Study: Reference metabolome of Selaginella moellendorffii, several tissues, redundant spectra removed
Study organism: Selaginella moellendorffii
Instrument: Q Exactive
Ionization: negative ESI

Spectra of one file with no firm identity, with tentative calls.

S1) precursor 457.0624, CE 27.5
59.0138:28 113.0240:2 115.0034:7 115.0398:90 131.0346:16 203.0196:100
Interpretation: Fragments with one fitting formula: 115.0398 C5H7O3-, 115.0034 C4H3O4-, 59.0138 C2H3O2-. No confident formula. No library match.

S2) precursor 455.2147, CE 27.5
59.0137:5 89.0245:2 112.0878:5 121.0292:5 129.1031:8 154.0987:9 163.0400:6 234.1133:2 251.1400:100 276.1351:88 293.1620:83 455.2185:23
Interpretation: Ion formula probably C20H31N4O8-. (p = 0.84).
Annotated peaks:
  59.0137: C2H3O2-
  112.0878: C5H10N3-
  121.0292: C7H5O2-
  129.1031: C6H13N2O-
  154.0987: C7H12N3O-
  163.0400: C9H7O3-
  251.1400: C13H19N2O3-
  276.1351: C14H18N3O3-
  293.1620: C14H21N4O3-
  455.2185: C20H31N4O8- precursor

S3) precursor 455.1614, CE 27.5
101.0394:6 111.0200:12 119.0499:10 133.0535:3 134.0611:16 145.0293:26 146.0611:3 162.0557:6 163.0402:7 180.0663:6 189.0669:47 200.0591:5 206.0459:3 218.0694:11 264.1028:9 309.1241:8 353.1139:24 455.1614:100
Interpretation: Ion C27H23N2O5-, likely [M-H]- of C27H24N2O5; structure open. (p = 0.75).
Annotated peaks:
  101.0394: C8H5-
  111.0200: C4H3N2O2-
  119.0499: C8H7O-
  134.0611: C8H8NO-
  145.0293: C9H5O2-
  146.0611: C9H8NO-
  162.0557: C9H8NO2-
  163.0402: C9H7O3-
  180.0663: C9H10NO3-
  189.0669: C10H9N2O2-
  200.0591: C11H8N2O2-•
  206.0459: C10H8NO4-
  218.0694: C11H10N2O3-•
  264.1028: C17H14NO2-
  309.1241: C18H17N2O3-
  353.1139: C19H17N2O5-
  455.1614: C27H23N2O5- precursor

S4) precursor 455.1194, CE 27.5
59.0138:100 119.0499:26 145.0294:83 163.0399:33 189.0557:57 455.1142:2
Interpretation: Ion C20H23O12-, likely [M-H]- of C20H24O12; structure open. (p = 0.76).
Annotated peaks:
  59.0138: C2H3O2-
  119.0499: C8H7O-
  145.0294: C9H5O2-
  163.0399: C9H7O3-
  189.0557: C11H9O3-

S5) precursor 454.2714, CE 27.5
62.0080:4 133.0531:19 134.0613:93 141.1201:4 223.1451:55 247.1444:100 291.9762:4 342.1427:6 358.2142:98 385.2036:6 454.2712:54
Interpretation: Ion C26H36N3O4-, likely [M-H]- of C26H37N3O4; structure open. (p = 0.99).
Annotated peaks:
  133.0531: C8H7NO-•
  134.0613: C8H8NO-
  223.1451: C12H19N2O2-
  358.2142: C20H28N3O3- (loss of C6H8O)
  454.2712: C26H36N3O4- precursor

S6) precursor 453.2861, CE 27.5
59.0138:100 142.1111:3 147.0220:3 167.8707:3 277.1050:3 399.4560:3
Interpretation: Ion formula probably C25H41O7-. (p = 0.74).
Annotated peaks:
  59.0138: C2H3O2-

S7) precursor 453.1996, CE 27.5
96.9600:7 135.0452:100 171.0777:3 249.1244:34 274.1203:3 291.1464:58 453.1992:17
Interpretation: Ion formula probably C20H29N4O8-. (p = 0.78).
Annotated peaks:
  135.0452: C8H7O2-
  249.1244: C13H17N2O3-
  291.1464: C14H19N4O3-
  453.1992: C20H29N4O8- precursor

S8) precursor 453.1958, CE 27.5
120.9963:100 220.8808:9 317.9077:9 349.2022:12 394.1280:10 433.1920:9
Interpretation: Ranked ion formulas (unconfirmed): C23H33O7S-, score 0.13. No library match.

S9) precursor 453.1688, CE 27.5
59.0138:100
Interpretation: Ion formula probably C23H30ClO7-. (p = 0.52).
Ranked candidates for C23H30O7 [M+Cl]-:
  15% CC(=O)OCC(=O)C1(O)C(O)CC2C3CCC4=CC(=O)C=CC4(C)C3C(O)CC21C
  85% something else
Annotated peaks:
  59.0138: C2H3O2-

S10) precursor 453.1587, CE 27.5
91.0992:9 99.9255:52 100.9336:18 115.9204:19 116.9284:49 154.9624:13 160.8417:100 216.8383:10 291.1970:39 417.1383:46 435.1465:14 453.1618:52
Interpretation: Ion formula probably C25H26ClN2O4-. Much of the strong signal is not assigned to this ion.

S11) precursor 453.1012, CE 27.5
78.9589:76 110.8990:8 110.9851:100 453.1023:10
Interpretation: Ion C13H26O15P-, likely [M-H]- of C13H27O15P; structure open. (p = 0.79).
Annotated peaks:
  78.9589: O3P-
  110.9851: CH4O4P-
  453.1023: C13H26O15P- precursor

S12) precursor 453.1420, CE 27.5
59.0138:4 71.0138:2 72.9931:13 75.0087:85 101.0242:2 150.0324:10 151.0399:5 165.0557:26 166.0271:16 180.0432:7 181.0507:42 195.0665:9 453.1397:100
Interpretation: Ion formula probably C21H25O11-. (p = 0.64).
Annotated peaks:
  59.0138: C2H3O2-
  72.9931: C2HO3-
  75.0087: C2H3O3-
  150.0324: C8H6O3-•
  151.0399: C8H7O3-
  165.0557: C9H9O3-
  166.0271: C8H6O4-•
  181.0507: C9H9O4-
  195.0665: C10H11O4-
  453.1397: C21H25O11- precursor

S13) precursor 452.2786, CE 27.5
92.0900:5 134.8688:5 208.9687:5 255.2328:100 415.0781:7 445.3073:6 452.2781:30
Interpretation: Tentatively the lipid LPE 16:0 (C21H44NO7P, [M-H]-). (p = 0.57).
Annotated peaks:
  255.2328: C16H31O2-
  452.2781: C21H43NO7P- precursor

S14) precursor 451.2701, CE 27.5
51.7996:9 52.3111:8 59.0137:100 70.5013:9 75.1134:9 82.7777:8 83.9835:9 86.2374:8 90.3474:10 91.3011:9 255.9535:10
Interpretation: Ion formula C25H39O7-; adduct and structure open. (p = 0.90).
Annotated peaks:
  59.0137: C2H3O2-

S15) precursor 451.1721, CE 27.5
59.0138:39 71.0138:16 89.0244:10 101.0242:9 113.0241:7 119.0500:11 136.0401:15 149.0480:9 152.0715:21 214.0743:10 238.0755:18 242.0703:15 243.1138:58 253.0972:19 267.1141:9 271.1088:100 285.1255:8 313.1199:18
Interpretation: Ion formula probably C21H27N2O9-. (p = 0.77).
Annotated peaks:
  59.0138: C2H3O2-
  71.0138: C3H3O2-
  89.0244: C3H5O3-
  101.0242: C4H5O3-
  113.0241: C5H5O3-
  119.0500: C8H7O-
  136.0401: C7H6NO2-
  152.0715: C8H10NO2-
  214.0743: C12H10N2O2-•
  238.0755: C14H10N2O2-•
  242.0703: C13H10N2O3-•
  243.1138: C14H15N2O2-
  267.1141: C16H15N2O2-
  271.1088: C15H15N2O3-
  285.1255: C16H17N2O3-
  313.1199: C17H17N2O4-

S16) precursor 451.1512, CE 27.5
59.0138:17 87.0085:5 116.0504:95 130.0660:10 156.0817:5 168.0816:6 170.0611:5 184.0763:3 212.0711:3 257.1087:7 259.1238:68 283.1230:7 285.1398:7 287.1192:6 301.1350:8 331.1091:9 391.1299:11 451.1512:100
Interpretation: Ion formula probably C24H23N2O7-. (p = 0.66).
Annotated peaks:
  59.0138: C2H3O2-
  87.0085: C3H3O3-
  116.0504: C8H6N-
  130.0660: C9H8N-
  156.0817: C11H10N-
  168.0816: C12H10N-
  170.0611: C11H8NO-
  257.1087: C18H13N2-
  259.1238: C18H15N2-
  285.1398: C20H17N2-
  287.1192: C19H15N2O-
  301.1350: C20H17N2O-
  331.1091: C20H15N2O3-
  391.1299: C22H19N2O5- (loss of C2H4O2)
  451.1512: C24H23N2O7- precursor

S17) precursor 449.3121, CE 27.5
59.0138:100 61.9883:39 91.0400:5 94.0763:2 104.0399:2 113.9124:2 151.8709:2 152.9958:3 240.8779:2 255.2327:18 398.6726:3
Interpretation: Fragments with one fitting formula: 91.0400 C3H7O3-, 59.0138 C2H3O2-. No confident formula. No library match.

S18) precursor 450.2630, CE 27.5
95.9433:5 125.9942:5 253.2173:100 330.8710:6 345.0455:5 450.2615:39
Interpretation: Probably LPE 16:1, C21H42NO7P, as [M-H]-. (p = 0.82).
Annotated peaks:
  253.2173: C16H29O2-
  450.2615: C21H41NO7P- precursor

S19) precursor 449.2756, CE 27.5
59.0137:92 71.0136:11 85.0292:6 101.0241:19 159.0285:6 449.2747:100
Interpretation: Ion C22H41O9-, likely [M-H]- of C22H42O9; structure open. (p = 0.83).
Annotated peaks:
  59.0137: C2H3O2-
  71.0136: C3H3O2-
  85.0292: C4H5O2-
  101.0241: C4H5O3-
  449.2747: C22H41O9- precursor

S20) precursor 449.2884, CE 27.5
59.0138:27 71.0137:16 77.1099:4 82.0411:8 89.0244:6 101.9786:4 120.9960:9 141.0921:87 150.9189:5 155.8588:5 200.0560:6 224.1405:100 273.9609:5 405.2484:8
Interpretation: Ion formula probably C22H37N6O4-. (p = 0.84).
Annotated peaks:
  59.0138: C2H3O2-
  71.0137: C3H3O2-
  82.0411: C3H4N3-
  89.0244: C3H5O3-
  141.0921: C8H13O2-
  224.1405: C11H18N3O2-

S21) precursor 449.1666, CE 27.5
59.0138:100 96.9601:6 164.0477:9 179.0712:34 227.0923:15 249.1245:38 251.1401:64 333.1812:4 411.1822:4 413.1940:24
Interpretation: Ion formula probably C19H29O12-. (p = 0.73).
Annotated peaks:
  59.0138: C2H3O2-
  179.0712: C10H11O3-
  227.0923: C11H15O5-

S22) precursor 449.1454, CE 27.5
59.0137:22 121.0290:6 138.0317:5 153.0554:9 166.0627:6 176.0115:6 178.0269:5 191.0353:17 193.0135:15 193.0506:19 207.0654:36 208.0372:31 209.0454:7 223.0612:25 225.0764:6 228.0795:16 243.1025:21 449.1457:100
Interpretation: Ion C22H25O10-, likely [M-H]- of C22H26O10; structure open. (p = 0.80).
Annotated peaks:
  59.0137: C2H3O2-
  121.0290: C7H5O2-
  138.0317: C7H6O3-•
  153.0554: C8H9O3-
  178.0269: C9H6O4-•
  191.0353: C10H7O4-
  193.0506: C10H9O4-
  208.0372: C10H8O5-•
  209.0454: C10H9O5-
  223.0612: C11H11O5-
  225.0764: C11H13O5-
  228.0795: C14H12O3-•
  243.1025: C15H15O3-
  449.1457: C22H25O10- precursor

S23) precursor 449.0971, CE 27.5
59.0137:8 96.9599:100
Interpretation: Ion formula probably C14H25O14S-. (p = 0.56).
Annotated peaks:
  59.0137: C2H3O2-
  96.9599: HO4S-

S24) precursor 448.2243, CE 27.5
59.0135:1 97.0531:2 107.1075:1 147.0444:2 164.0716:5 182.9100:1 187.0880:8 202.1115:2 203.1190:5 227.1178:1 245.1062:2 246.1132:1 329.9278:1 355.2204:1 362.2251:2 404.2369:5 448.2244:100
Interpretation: Likely O=C(O)C(Cc1ccccc1)NC(=O)C1(c2ccccc2)CCN(C(=O)C2CCCN2)CC1 (C26H31N3O4, [M-H]-). (p = 0.70).
Ranked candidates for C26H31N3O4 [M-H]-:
  70% O=C(O)C(Cc1ccccc1)NC(=O)C1(c2ccccc2)CCN(C(=O)C2CCCN2)CC1
  30% something else
Annotated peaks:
  59.0135: C2H3O2- acetate or sugar cross-ring ion
  147.0444: C7H5N3O-•
  164.0716: C9H10NO2- (piece *NC(Cc1ccccc1)C(=O)O)
  187.0880: C11H11N2O-
  202.1115: C12H14N2O-•
  203.1190: C12H15N2O-
  245.1062: C14H15NO3-•
  246.1132: C14H16NO3-
  362.2251: C23H28N3O- (loss of C3H2O3)
  448.2244: C26H30N3O4- precursor

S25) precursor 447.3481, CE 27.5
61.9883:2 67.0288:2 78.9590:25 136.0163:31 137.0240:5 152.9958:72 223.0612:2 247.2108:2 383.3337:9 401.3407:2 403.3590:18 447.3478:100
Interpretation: Ion formula probably C28H47O4-.
